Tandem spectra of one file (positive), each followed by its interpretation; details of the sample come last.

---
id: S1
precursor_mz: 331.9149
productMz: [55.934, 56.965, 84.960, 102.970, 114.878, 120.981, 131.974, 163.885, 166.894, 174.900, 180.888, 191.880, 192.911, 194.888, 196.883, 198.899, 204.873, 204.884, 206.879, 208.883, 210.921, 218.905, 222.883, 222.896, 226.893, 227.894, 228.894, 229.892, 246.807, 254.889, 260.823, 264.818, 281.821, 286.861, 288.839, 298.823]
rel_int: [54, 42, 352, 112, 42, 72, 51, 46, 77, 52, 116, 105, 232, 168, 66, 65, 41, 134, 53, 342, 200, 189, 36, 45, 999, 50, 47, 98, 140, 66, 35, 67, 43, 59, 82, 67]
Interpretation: Likely inorganic or metal-containing ion. Estimated probability 0.65. Energy setting: 50.

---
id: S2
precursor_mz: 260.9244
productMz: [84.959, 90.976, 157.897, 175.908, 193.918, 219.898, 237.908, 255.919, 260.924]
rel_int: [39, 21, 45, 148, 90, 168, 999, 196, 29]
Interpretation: Likely inorganic or metal-containing ion. Estimated probability 0.80. Energy setting: 25.

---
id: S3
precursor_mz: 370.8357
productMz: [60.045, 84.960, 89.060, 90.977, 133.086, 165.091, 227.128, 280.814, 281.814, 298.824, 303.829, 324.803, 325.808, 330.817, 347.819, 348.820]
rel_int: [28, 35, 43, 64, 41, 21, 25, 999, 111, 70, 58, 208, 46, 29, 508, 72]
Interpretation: Likely inorganic or metal-containing ion. Estimated probability 0.80. Energy setting: 25.

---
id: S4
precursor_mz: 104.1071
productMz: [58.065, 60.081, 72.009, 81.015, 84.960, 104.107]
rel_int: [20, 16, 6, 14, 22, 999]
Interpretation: Tentative composition C5H14NO+. Energy setting: 10.

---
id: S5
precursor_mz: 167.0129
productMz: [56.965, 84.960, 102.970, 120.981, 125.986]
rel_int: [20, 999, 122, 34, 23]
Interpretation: Likely inorganic or metal-containing ion. Estimated probability 0.80. Energy setting: 25.

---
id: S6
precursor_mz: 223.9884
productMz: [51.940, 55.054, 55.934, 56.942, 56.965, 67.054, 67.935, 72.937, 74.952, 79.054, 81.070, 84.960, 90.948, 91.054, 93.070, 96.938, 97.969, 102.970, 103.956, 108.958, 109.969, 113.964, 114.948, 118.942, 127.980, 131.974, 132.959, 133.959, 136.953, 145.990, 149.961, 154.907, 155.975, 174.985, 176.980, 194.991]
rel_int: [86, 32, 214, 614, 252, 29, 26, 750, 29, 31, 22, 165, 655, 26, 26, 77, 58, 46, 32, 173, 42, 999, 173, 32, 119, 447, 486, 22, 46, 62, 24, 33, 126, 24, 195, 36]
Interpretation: Likely inorganic or metal-containing ion. Estimated probability 0.80. Energy setting: 50.

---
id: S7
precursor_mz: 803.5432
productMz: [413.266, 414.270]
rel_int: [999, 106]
assignment: ["C24H38NaO4+", null]
Interpretation: Tentative composition C48H76NaO8+. Estimated probability 0.66. Energy setting: 10.

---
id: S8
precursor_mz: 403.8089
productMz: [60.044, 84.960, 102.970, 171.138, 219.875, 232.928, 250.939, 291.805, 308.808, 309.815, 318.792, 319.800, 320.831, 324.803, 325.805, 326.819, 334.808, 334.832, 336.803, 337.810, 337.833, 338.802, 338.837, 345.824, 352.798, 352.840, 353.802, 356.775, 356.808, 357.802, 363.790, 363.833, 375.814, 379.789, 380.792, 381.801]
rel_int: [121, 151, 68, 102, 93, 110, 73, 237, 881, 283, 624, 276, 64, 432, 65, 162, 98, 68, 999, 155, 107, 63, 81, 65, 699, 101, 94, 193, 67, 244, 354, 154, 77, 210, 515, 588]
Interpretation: Likely inorganic or metal-containing ion. Estimated probability 0.80. Energy setting: 25.

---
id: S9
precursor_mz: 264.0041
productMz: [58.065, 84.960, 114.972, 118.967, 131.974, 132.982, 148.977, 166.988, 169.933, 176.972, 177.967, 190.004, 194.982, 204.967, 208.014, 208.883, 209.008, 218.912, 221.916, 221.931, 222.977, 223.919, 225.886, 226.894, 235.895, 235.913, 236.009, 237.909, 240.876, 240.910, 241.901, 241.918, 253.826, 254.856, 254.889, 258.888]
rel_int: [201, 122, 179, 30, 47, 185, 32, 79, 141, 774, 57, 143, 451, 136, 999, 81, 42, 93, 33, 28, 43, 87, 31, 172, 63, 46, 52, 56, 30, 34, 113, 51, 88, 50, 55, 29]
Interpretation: Likely inorganic or metal-containing ion. Estimated probability 0.80. Energy setting: 25.

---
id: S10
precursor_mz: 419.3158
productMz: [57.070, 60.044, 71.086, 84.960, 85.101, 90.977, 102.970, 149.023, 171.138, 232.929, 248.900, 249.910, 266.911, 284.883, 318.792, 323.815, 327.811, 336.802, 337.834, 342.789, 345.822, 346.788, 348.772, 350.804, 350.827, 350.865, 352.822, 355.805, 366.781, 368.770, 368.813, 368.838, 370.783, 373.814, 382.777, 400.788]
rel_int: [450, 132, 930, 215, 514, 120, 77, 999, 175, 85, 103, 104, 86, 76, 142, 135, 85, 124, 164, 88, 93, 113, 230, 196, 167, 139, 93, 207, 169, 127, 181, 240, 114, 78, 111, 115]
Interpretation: Tentative composition C26H43O4+. Energy setting: 25.

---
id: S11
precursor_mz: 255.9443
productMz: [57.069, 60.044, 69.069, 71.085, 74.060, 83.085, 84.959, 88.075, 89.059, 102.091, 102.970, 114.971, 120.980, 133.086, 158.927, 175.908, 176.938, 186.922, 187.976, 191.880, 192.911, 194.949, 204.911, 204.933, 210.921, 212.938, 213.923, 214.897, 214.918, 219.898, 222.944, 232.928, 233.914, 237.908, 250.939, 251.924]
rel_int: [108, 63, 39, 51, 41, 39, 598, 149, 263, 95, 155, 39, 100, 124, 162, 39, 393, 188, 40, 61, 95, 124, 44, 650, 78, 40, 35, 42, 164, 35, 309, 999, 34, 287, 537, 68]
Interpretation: Likely inorganic or metal-containing ion. Estimated probability 0.80. Energy setting: 25.

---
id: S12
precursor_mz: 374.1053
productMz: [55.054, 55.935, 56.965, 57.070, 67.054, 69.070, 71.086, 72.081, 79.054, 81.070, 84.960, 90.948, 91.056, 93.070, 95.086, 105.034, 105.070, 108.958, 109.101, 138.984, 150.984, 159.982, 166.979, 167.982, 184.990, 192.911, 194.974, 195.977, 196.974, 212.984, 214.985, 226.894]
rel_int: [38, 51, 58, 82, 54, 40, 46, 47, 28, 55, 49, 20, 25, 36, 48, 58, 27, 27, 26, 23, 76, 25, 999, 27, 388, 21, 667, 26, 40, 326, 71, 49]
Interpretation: Probably not a sample metabolite as such: iron adduct ion, FeC15H26O7+. Estimated probability 0.52. Energy setting: 50.

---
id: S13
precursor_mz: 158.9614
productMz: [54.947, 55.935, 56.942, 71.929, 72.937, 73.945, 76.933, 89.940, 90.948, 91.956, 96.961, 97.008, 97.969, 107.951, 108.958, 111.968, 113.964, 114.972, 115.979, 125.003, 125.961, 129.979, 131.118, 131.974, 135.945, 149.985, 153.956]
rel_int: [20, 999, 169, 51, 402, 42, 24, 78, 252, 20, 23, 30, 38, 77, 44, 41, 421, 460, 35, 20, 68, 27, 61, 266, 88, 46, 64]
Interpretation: Likely inorganic or metal-containing ion. Estimated probability 0.80. Energy setting: 30.

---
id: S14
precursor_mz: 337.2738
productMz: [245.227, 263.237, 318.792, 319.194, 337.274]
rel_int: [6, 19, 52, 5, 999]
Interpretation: Tentative composition C21H37O3+. Energy setting: 10.

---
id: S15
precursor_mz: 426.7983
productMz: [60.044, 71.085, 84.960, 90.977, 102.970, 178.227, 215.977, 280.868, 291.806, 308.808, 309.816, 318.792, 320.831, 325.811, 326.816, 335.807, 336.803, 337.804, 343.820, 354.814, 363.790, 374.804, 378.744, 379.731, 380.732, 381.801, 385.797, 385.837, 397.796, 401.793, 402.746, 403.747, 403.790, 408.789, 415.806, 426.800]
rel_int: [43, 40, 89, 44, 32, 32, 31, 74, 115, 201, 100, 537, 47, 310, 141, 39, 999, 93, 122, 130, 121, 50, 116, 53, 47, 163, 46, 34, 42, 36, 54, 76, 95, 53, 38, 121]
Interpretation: Likely inorganic or metal-containing ion. Estimated probability 0.80. Energy setting: 25.

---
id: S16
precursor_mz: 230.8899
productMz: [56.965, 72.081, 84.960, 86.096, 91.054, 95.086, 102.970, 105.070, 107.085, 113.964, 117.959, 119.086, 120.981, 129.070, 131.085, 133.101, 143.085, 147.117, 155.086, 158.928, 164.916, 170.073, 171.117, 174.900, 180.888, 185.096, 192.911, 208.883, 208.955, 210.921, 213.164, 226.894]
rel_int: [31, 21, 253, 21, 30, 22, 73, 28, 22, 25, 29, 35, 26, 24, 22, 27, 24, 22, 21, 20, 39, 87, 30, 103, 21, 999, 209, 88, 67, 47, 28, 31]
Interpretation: Likely inorganic or metal-containing ion. Estimated probability 0.80. Energy setting: 30.

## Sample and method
Organism listed for the study: Homo sapiens
Data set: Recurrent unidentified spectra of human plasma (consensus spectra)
